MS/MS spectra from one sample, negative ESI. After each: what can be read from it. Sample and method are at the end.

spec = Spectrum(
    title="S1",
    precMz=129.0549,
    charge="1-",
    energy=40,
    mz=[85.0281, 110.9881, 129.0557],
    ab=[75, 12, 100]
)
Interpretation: Ion formula C6H9O3-; adduct and structure open. This scan alone may not settle the call. (p = 0.90). Retention time: 5.2 min.
Fragment ions: m/z 85.0281 C4H5O2-; m/z 129.0557 C6H9O3- (precursor)

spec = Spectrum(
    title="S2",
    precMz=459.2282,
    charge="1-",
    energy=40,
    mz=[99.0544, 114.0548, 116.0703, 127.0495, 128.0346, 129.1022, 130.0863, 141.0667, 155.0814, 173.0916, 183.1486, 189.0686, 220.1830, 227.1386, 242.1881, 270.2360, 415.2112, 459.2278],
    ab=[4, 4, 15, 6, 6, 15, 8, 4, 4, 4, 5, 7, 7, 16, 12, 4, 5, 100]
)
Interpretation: Ranked ion formulas (unconfirmed): C28H31N2O4- 0.54. The first would be C28H32N2O4 as [M-H]-. Under C28H31N2O4-: assigned ions: 242.1881 C17H24N-, 227.1386 C11H19N2O3-, 189.0686 C15H9-, 183.1486 C10H19N2O-, 173.0916 C7H13N2O3-, 155.0814 C7H11N2O2-, 141.0667 C6H9N2O2-, 130.0863 C6H12NO2-, 129.1022 C6H13N2O-, 128.0346 C5H6NO3-, 127.0495 C5H7N2O2-, 116.0703 C5H10NO2-, 114.0548 C5H8NO2-, 99.0544 C4H7N2O-. Retention time: 5.2 min.

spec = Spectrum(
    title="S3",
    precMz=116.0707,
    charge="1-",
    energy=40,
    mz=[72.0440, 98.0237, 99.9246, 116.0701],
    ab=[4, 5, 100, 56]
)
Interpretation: Likely formula C5H11NO2 ([M-H]-, ion C5H10NO2-). The spectrum may be mixed. Retention time: 5.2 min.

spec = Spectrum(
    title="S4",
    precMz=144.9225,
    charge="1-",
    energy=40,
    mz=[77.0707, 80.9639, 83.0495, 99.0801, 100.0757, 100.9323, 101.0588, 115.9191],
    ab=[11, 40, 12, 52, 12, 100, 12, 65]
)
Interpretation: Likely inorganic or metal-containing ion. (p = 0.80). Retention time: 5.2 min.

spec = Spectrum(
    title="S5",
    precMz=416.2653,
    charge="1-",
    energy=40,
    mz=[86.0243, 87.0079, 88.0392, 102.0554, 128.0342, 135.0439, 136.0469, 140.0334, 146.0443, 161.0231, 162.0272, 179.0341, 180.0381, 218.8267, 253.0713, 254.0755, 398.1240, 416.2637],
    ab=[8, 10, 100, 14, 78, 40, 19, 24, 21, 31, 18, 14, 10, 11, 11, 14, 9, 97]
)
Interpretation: Tentative composition C21H38NO7-. (p = 0.51) The spectrum may be mixed. Retention time: 5.2 min.
Fragment ions: m/z 86.0243 C3H4NO2-; m/z 87.0079 C3H3O3-; m/z 88.0392 C3H6NO2-; m/z 102.0554 C4H8NO2-; m/z 128.0342 C5H6NO3-; m/z 135.0439 C8H7O2-; m/z 140.0334 C6H6NO3-; m/z 146.0443 C5H8NO4-; m/z 161.0231 C9H5O3-; m/z 179.0341 C9H7O4-; m/z 416.2637 C21H38NO7- (precursor)

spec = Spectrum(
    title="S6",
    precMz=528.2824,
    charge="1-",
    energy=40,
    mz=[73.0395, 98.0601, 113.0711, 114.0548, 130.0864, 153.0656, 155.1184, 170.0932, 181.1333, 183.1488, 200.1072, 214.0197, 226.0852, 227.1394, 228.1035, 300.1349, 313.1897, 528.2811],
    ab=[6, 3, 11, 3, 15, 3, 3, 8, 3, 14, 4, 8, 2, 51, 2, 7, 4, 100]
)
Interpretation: [M-H]- of C27H39N5O6; a weak lead is CCC(C)C(NC(=O)C1CCCN1C(=O)C(Cc1ccccc1)NC(=O)C1CCCN1C(=O)CN)C(=O)O or something close to it. (p = 0.52). Retention time: 5.2 min.
Fragment ions: m/z 73.0395 C2H5N2O-; m/z 98.0601 C5H8NO-; m/z 113.0711 C5H9N2O-; m/z 114.0548 C5H8NO2-; m/z 130.0864 C6H12NO2-; m/z 153.0656 C7H9N2O2-; m/z 155.1184 C8H15N2O-; m/z 181.1333 C10H17N2O-; m/z 183.1488 C10H19N2O-; m/z 200.1072 C13H14NO-; m/z 214.0197 C5H4N5O5-; m/z 227.1394 C11H19N2O3-; m/z 313.1897 C19H25N2O2-; m/z 528.2811 C27H38N5O6- (precursor)
Possible structures for C27H39N5O6 [M-H]- (probability): 0.16 CC(C)CC(NC(=O)C1CCCN1C(=O)C(Cc1ccccc1)NC(=O)C1CCCN1C(=O)CN)C(=O)O; 0.08 CCC(C)C(NC(=O)C1CCCN1C(=O)C(Cc1ccccc1)NC(=O)C1CCCN1C(=O)CN)C(=O)O; 0.76 not listed

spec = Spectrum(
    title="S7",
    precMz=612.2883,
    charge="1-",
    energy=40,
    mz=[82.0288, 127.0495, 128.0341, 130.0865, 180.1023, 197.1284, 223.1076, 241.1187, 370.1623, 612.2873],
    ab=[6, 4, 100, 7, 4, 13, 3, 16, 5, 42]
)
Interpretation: Likely formula C27H43N5O11 ([M-H]-, ion C27H42N5O11-). (p = 0.89). Retention time: 5.2 min.
Fragment ions: m/z 82.0288 C4H4NO-; m/z 128.0341 C5H6NO3-; m/z 130.0865 C6H12NO2-; m/z 180.1023 C10H14NO2-; m/z 197.1284 C10H17N2O2-; m/z 241.1187 C11H17N2O4-; m/z 370.1623 C21H24NO5-; m/z 612.2873 C27H42N5O11- (precursor)

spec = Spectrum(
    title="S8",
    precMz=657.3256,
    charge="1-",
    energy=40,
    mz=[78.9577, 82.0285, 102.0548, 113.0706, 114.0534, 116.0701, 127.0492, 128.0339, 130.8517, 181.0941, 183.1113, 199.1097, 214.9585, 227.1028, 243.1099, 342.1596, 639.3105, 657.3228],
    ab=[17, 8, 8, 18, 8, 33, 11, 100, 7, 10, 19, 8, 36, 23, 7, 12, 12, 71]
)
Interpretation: Likely formula C32H46N6O9 ([M-H]-, ion C32H45N6O9-). (p = 0.87). Retention time: 5.2 min.
Fragment ions: m/z 82.0285 C4H4NO-; m/z 102.0548 C4H8NO2-; m/z 113.0706 C5H9N2O-; m/z 116.0701 C5H10NO2-; m/z 127.0492 C5H7N2O2-; m/z 128.0339 C5H6NO3-; m/z 183.1113 C9H15N2O2-; m/z 639.3105 C32H43N6O8-; m/z 657.3228 C32H45N6O9- (precursor)
Possible structures for C32H46N6O9 [M-H]- (probability): 0.15 CC(N)C(=O)N1CCCC1C(=O)NC(Cc1ccccc1)C(=O)N1CCCC1C(=O)NC(CCC(=O)O)C(=O)NC(C(=O)O)C(C)C (in silico); 0.85 not listed

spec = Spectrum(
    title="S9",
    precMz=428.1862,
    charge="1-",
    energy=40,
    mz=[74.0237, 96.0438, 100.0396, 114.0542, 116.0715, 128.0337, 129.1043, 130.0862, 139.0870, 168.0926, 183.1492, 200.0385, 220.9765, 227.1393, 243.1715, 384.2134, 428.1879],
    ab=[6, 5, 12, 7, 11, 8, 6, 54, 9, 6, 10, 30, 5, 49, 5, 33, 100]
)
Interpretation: Small ions: 116.0715 C5H10NO2-, 100.0396 C4H6NO2-, 74.0237 C2H4NO2-. Ranked ion formulas (unconfirmed): C19H30N3O6S- 0.09. Retention time: 5.2 min.

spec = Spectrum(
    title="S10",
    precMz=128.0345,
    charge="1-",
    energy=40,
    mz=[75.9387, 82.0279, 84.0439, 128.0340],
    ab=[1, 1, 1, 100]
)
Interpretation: Tentative composition C5H6NO3-. May be an in-source fragment. (p = 0.78). Retention time: 5.2 min.
Fragment ions: m/z 82.0279 C4H4NO-; m/z 84.0439 C4H6NO-; m/z 128.0340 C5H6NO3- (precursor)

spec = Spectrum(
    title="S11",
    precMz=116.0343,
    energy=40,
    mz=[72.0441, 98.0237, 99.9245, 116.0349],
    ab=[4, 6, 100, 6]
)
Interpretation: Likely formula C4H7NO3 ([M-H]-, ion C4H6NO3-). The spectrum may be mixed. Retention time: 5.2 min.

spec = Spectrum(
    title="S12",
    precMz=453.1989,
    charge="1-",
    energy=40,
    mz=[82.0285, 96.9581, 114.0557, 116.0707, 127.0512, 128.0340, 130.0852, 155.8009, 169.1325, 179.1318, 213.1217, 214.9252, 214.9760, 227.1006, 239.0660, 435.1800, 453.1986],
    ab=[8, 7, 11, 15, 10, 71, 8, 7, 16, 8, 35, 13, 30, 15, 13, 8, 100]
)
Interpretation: Reads as magnesium adduct ion (MgC18H36NO8Cl-). (p = 0.52). Retention time: 5.2 min.

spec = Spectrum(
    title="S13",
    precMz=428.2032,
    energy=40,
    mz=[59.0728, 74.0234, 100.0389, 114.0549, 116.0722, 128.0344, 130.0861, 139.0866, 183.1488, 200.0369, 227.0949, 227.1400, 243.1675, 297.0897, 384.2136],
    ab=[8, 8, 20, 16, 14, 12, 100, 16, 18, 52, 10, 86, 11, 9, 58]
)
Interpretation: Small ions: 128.0344 C5H6NO3-, 114.0549 C5H8NO2-, 74.0234 C2H4NO2-. Ranked ion formulas (unconfirmed): C19H30N3O8- 0.11. The spectrum may be mixed. Retention time: 5.2 min.

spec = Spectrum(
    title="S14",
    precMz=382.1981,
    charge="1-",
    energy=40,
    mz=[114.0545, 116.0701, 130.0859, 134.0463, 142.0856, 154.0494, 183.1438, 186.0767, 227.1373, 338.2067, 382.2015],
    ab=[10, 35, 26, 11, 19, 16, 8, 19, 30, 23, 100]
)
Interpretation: Mass differences fit CO2 to 338.2067. Ranked ion formulas (unconfirmed): C18H28N3O6- 0.61. The first would be C18H29N3O6 as [M-H]-. Under C18H28N3O6-: assigned ions: 338.2067 C17H28N3O4-, 227.1373 C11H19N2O3-, 186.0767 C8H12NO4-, 154.0494 C7H8NO3-, 142.0856 C7H12NO2-, 130.0859 C6H12NO2-, 116.0701 C5H10NO2-, 114.0545 C5H8NO2-. Retention time: 5.2 min.

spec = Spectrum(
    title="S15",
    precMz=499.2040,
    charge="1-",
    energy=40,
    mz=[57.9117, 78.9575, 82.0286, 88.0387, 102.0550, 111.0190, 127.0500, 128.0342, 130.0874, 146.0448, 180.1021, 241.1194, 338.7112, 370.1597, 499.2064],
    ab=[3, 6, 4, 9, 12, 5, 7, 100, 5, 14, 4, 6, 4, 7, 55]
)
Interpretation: Small ions: 130.0874 C6H12NO2-, 128.0342 C5H6NO3-, 102.0550 C4H8NO2-, 88.0387 C3H6NO2-. Retention time: 5.2 min.

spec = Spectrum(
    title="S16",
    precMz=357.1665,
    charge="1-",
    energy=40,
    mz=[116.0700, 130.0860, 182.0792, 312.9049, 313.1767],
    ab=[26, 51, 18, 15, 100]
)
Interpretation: Small ions: 116.0700 C5H10NO2-. Ranked ion formulas (unconfirmed): C16H25N2O7- 0.49. Retention time: 5.2 min.

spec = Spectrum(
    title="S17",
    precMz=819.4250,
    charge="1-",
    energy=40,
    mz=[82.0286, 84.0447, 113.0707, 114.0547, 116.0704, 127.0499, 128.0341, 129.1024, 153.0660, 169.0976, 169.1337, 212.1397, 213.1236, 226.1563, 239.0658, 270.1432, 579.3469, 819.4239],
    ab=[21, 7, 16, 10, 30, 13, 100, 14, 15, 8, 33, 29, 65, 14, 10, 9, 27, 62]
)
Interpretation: Likely formula C38H60N8O12 ([M-H]-, ion C38H59N8O12-). Likely class: Polypeptides. (p = 0.74). Retention time: 5.2 min.
Fragment ions: m/z 82.0286 C4H4NO-; m/z 84.0447 C4H6NO-; m/z 113.0707 C5H9N2O-; m/z 114.0547 C5H8NO2-; m/z 116.0704 C5H10NO2-; m/z 127.0499 C5H7N2O2-; m/z 128.0341 C5H6NO3-; m/z 129.1024 C6H13N2O-; m/z 153.0660 C7H9N2O2-; m/z 169.0976 C8H13N2O2-; m/z 169.1337 C9H17N2O-; m/z 212.1397 C10H18N3O2-; m/z 213.1236 C10H17N2O3-; m/z 819.4239 C38H59N8O12- (precursor)

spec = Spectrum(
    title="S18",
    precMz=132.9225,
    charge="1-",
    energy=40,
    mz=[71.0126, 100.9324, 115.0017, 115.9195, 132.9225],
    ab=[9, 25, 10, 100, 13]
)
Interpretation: No annotation. Retention time: 5.2 min.

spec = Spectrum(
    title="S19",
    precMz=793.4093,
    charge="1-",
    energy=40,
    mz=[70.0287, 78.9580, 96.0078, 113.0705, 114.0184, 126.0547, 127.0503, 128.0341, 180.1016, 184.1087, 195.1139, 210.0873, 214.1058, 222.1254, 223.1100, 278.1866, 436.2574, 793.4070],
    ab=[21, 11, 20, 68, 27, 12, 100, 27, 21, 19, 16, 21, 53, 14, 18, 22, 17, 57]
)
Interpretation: Small ions: 128.0341 C5H6NO3-, 114.0184 C4H4NO3-, 70.0287 C3H4NO-. Retention time: 5.2 min.

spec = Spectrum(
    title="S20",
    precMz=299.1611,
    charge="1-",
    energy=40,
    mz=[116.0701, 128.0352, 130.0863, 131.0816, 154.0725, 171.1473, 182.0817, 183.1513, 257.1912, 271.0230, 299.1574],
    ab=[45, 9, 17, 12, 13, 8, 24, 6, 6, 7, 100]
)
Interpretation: Ranked ion formulas (unconfirmed): C14H23N2O5- 0.87. The first would be C14H24N2O5 as [M-H]-. Under C14H23N2O5-: assigned ions: 182.0817 C9H12NO3-, 171.1473 C9H19N2O-, 131.0816 C5H11N2O2-, 130.0863 C6H12NO2-, 128.0352 C5H6NO3-, 116.0701 C5H10NO2-. Retention time: 5.2 min.

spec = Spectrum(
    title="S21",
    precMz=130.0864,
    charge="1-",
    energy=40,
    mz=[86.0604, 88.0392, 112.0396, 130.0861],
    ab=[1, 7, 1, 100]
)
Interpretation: Ion formula C6H12NO2-; adduct and structure open. This scan alone may not settle the call. (p = 0.98). Retention time: 5.2 min.
Fragment ions: m/z 86.0604 C4H8NO-; m/z 88.0392 C3H6NO2-; m/z 130.0861 C6H12NO2- (precursor)

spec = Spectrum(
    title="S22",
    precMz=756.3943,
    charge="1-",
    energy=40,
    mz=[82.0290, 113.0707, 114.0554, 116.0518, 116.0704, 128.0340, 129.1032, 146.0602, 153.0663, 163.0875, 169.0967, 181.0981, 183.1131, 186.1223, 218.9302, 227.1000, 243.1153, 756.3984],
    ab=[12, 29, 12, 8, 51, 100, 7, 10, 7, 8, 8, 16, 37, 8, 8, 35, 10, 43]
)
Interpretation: Likely formula C37H55N7O10 ([M-H]-, ion C37H54N7O10-). (p = 0.87). Retention time: 5.2 min.
Fragment ions: m/z 82.0290 C4H4NO-; m/z 113.0707 C5H9N2O-; m/z 114.0554 C5H8NO2-; m/z 116.0704 C5H10NO2-; m/z 128.0340 C5H6NO3-; m/z 129.1032 C6H13N2O-; m/z 146.0602 C9H8NO-; m/z 153.0663 C7H9N2O2-; m/z 163.0875 C9H11N2O-; m/z 169.0967 C8H13N2O2-; m/z 181.0981 C9H13N2O2-; m/z 183.1131 C9H15N2O2-; m/z 186.1223 C8H16N3O2-; m/z 243.1153 C19H15-

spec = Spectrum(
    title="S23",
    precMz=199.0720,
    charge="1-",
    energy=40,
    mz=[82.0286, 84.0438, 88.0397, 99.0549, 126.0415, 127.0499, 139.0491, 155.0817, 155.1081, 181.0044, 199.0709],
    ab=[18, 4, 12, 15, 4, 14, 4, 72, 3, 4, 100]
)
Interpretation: [M-H]- of C8H12N2O4; a weak lead is 2-[[(2S)-5-oxopyrrolidine-2-carbonyl]amino]propanoic acid, CC(NC(=O)C1CCC(=O)N1)C(=O)O or something close to it. (p = 0.52). Retention time: 5.2 min.
Fragment ions: m/z 82.0286 C4H4NO-; m/z 84.0438 C4H6NO-; m/z 88.0397 C3H6NO2-; m/z 99.0549 C4H7N2O-; m/z 127.0499 C5H7N2O2-; m/z 139.0491 C6H7N2O2-; m/z 155.0817 C7H11N2O2-; m/z 199.0709 C8H11N2O4- (precursor)
Possible structures for C8H12N2O4 [M-H]- (probability): 0.42 2-[[(2S)-5-oxopyrrolidine-2-carbonyl]amino]propanoic acid, CC(NC(=O)C1CCC(=O)N1)C(=O)O; 0.03 CC(NC1=NC(C(=O)O)CC1)C(=O)O; 0.55 not listed

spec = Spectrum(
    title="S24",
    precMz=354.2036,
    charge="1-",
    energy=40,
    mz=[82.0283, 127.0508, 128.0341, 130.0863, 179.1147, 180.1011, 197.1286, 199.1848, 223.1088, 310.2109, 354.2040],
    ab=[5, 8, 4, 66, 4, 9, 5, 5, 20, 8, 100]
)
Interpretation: Mass differences fit CO2 to 310.2109. Ranked ion formulas (unconfirmed): C17H28N3O5- 0.59; C15H33NO6P- 0.34. The first would be C17H29N3O5 as [M-H]-. Under C17H28N3O5-: peaks explained: 310.2109 C16H28N3O3-, 197.1286 C10H17N2O2-, 180.1011 C10H14NO2-, 130.0863 C6H12NO2-, 128.0341 C5H6NO3-, 127.0508 C5H7N2O2-, 82.0283 C4H4NO-. Retention time: 5.2 min.

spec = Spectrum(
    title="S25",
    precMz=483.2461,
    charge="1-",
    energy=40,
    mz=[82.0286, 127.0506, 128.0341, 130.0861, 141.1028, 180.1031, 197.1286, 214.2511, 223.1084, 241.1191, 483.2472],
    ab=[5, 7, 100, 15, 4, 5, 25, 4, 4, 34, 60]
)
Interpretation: Small ions: 128.0341 C5H6NO3-. Ranked ion formulas (unconfirmed): C22H35N4O8- 0.14. Retention time: 5.2 min.
